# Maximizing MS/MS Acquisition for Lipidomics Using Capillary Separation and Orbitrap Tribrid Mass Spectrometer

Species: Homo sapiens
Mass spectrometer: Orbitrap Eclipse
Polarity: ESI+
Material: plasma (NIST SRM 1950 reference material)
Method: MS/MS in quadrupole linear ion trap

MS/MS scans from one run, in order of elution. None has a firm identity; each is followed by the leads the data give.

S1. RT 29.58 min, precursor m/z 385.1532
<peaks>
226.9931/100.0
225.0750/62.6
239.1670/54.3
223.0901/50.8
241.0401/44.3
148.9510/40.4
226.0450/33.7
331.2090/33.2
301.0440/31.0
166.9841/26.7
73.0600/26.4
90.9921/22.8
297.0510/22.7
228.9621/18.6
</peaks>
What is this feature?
Formula: undetermined. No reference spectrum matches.

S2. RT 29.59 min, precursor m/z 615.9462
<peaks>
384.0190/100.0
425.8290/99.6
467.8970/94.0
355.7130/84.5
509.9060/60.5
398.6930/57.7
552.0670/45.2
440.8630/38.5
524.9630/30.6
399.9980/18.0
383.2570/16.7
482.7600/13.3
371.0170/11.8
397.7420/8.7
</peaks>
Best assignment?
Likely inorganic or metal-containing ion.

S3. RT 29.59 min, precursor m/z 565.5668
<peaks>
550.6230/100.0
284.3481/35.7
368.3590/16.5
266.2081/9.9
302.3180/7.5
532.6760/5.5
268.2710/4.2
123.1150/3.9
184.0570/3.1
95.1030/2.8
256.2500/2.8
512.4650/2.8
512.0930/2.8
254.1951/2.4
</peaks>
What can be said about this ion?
Ion formula C36H73N2O2+; adduct and structure open. A better scan would help confirm this. Some main peaks are unassigned, so the spectrum may be mixed.
